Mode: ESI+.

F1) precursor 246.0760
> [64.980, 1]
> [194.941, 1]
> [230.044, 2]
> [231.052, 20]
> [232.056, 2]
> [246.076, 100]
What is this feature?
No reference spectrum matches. No formula scored well. Retention time: 2.7 min.

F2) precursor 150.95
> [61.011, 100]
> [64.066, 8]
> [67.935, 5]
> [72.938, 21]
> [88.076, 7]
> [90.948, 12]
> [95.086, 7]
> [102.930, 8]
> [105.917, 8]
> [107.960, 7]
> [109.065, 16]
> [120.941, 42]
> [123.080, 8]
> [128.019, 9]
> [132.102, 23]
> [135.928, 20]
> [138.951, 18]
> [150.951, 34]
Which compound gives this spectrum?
Likely inorganic or metal-containing ion. This scan alone may not settle the call. Estimated probability 0.78. Retention time: 1.6 min.

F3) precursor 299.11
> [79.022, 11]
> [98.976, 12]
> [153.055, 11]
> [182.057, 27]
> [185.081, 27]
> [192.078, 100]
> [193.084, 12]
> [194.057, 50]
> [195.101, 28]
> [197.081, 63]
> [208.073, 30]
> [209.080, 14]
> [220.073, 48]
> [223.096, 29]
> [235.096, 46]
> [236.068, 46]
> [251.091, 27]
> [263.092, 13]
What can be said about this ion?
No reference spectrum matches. No formula scored well. Retention time: 1.5 min.

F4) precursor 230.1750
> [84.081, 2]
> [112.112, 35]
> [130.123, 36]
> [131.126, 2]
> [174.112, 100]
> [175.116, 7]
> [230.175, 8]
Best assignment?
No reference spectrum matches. No formula scored well. Fragments with one fitting formula: 112.112 C7H14N+. Retention time: 2.2 min.

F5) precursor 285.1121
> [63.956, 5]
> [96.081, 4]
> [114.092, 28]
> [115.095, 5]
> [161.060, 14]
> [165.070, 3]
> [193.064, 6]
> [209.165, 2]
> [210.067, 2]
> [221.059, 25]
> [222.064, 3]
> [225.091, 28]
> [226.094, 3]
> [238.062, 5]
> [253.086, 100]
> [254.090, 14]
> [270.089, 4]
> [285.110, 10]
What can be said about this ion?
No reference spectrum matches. No formula scored well. Retention time: 2.2 min.

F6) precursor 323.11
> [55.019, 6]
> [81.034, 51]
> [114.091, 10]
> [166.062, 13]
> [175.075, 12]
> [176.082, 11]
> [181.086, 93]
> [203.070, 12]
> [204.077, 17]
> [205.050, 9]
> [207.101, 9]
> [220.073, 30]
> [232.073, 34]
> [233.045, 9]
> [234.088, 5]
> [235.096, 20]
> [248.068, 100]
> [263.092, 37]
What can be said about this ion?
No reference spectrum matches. No formula scored well. Fragments with one fitting formula: 81.034 C5H5O+, 55.019 C3H3O+. Retention time: 1.9 min.

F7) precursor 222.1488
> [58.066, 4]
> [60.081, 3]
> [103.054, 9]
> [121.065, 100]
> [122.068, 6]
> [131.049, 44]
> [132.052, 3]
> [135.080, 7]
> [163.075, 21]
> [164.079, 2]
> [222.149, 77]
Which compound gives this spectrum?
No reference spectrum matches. No formula scored well. Fragments with one fitting formula: 103.054 C8H7+. Retention time: 1.8 min.

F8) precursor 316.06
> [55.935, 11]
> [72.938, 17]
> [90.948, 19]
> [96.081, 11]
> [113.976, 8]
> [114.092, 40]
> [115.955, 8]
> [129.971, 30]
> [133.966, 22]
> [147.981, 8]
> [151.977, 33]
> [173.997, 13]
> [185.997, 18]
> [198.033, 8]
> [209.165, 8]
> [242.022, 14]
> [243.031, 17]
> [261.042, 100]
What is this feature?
Probably not a sample metabolite as such: iron adduct ion, FeC12H20O6+. Estimated probability 0.86. Retention time: 2.3 min.

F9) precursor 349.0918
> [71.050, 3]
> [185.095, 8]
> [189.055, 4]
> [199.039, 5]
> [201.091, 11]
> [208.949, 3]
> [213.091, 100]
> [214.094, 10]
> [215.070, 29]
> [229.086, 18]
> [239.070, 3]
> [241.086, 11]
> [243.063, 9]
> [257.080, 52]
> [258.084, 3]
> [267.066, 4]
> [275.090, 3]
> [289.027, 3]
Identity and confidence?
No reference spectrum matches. No formula scored well. Retention time: 1.6 min.

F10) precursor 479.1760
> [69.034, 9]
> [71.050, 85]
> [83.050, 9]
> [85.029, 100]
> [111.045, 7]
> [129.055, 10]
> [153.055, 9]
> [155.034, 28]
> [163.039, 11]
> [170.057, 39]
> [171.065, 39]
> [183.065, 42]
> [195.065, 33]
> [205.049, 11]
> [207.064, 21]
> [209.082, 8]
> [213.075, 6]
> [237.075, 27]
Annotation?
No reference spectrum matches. No formula scored well. Fragments with one fitting formula: 111.045 C6H7O2+, 85.029 C4H5O2+, 83.050 C5H7O+, 71.050 C4H7O+, 69.034 C4H5O+. Retention time: 1.1 min.

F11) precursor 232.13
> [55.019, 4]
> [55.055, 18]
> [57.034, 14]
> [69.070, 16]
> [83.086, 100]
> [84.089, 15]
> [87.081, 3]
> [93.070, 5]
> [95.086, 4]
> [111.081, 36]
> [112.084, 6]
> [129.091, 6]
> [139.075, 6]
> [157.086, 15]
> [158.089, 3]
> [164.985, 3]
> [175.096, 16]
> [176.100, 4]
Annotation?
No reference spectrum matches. No formula scored well. Fragments with one fitting formula: 93.070 C7H9+, 83.086 C6H11+, 69.070 C5H9+, 57.034 C3H5O+, 55.055 C4H7+. Retention time: 1.9 min.

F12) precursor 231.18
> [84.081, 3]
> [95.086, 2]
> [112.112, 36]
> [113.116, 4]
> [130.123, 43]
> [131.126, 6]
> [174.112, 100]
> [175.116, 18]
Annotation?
[M+H]+ of C12H23NO3; best candidate, uncertain: Icaridin, CCC(C)OC(=O)N1CCCCC1CCO. The selected precursor is its M+1 isotope peak. Estimated probability 0.63. Retention time: 2.2 min.

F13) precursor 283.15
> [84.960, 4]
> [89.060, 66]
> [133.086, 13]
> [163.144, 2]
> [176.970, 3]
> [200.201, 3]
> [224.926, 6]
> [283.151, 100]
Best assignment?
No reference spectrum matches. No formula scored well. Fragments with one fitting formula: 89.060 C4H9O2+. Retention time: 1.3 min.

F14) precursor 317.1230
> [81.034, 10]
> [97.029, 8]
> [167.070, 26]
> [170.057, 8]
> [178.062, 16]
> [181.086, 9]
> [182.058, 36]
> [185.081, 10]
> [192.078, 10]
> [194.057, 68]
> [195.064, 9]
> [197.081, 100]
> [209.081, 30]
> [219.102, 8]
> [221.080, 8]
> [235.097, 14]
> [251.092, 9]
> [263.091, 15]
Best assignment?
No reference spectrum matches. No formula scored well. Fragments with one fitting formula: 97.029 C5H5O2+, 81.034 C5H5O+. Retention time: 1.5 min.

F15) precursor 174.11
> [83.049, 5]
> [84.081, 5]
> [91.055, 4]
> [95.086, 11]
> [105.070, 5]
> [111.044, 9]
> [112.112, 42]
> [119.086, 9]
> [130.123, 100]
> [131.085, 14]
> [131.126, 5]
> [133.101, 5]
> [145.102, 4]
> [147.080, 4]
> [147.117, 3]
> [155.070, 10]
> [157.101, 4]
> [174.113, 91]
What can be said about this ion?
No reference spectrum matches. No formula scored well. Retention time: 2.2 min.

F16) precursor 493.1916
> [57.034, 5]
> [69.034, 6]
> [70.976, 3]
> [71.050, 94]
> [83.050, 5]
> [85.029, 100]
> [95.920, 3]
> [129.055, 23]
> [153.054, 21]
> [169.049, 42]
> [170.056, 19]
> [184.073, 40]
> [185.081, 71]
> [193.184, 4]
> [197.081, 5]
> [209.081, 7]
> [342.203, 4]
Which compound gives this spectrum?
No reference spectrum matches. No formula scored well. Fragments with one fitting formula: 170.056 C6H8N3O3+, 85.029 C4H5O2+, 71.050 C4H7O+, 69.034 C4H5O+, 57.034 C3H5O+. Retention time: 1.5 min.

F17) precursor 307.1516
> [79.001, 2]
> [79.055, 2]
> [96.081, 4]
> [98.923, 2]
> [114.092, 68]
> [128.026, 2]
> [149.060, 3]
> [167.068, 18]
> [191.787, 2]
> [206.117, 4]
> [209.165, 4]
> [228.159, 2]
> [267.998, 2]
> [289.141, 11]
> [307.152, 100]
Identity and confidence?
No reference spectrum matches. No formula scored well. Fragments with one fitting formula: 96.081 C6H10N+. Retention time: 2.1 min.

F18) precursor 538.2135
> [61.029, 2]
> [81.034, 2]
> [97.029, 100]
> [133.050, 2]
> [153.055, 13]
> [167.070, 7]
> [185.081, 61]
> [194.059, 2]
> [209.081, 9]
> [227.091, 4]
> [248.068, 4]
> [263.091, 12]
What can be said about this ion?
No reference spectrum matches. No formula scored well. Retention time: 1.9 min.

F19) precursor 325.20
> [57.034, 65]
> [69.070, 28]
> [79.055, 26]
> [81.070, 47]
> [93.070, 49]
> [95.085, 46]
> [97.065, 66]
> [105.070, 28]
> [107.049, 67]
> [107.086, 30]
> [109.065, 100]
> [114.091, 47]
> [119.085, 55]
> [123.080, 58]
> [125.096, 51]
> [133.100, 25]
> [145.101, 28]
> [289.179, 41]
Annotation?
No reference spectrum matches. No formula scored well. Fragments with one fitting formula: 145.101 C11H13+, 119.085 C9H11+, 107.086 C8H11+, 105.070 C8H9+, 95.085 C7H11+, 93.070 C7H9+, 81.070 C6H9+, 79.055 C6H7+, 69.070 C5H9+, 57.034 C3H5O+. Retention time: 2.8 min.

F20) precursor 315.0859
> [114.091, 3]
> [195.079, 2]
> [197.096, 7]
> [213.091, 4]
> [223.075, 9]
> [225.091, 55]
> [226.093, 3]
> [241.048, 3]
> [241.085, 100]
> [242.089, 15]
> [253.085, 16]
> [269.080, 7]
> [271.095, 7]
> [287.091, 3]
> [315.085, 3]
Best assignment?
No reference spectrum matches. No formula scored well. Retention time: 2.9 min.

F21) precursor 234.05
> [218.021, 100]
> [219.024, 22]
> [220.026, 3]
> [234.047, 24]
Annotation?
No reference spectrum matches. No formula scored well. Retention time: 2.8 min.

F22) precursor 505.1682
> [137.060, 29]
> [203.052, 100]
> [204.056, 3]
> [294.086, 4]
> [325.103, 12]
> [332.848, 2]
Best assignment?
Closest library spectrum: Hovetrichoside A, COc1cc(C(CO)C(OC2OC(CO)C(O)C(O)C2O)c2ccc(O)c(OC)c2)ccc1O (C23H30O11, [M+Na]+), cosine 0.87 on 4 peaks; too weak to name it. No formula scored well. Retention time: 1.3 min.

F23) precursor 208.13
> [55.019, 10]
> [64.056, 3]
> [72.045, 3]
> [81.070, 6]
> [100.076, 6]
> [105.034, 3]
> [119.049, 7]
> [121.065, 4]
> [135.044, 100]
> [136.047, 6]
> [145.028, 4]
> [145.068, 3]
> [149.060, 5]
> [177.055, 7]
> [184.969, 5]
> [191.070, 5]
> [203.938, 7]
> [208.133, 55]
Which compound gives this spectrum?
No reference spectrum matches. No formula scored well. Fragments with one fitting formula: 81.070 C6H9+, 55.019 C3H3O+. Retention time: 2.4 min.

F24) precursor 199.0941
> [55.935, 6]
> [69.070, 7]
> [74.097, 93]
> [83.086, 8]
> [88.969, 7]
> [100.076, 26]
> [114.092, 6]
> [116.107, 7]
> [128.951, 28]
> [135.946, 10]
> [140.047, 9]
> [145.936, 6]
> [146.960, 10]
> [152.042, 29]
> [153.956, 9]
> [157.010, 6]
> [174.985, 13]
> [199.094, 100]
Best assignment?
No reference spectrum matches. No formula scored well. Fragments with one fitting formula: 83.086 C6H11+, 69.070 C5H9+. Retention time: 1.5 min.

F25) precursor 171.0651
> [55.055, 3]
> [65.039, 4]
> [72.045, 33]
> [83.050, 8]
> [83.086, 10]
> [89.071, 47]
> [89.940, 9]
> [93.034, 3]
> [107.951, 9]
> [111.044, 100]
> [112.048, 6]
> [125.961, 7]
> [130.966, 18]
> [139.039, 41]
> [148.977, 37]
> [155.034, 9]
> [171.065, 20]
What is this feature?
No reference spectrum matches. No formula scored well. Fragments with one fitting formula: 89.071 C3H9N2O+, 83.086 C6H11+, 83.050 C5H7O+. Retention time: 1.2 min.

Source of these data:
Species: Euphorbiaceae
Acquired on: Q-Exactive Plus
Preparation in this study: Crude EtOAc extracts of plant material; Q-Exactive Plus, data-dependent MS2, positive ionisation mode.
Extract: ethyl acetate
Setting: New Caledonia
Method: Q-Exactive Plus, ddMS2, positive mode
Material: plant crude extract
Data set: New Caledonian Euphorbiaceae part1
Tags: euphorbiaceae, new-caledonia
MassIVE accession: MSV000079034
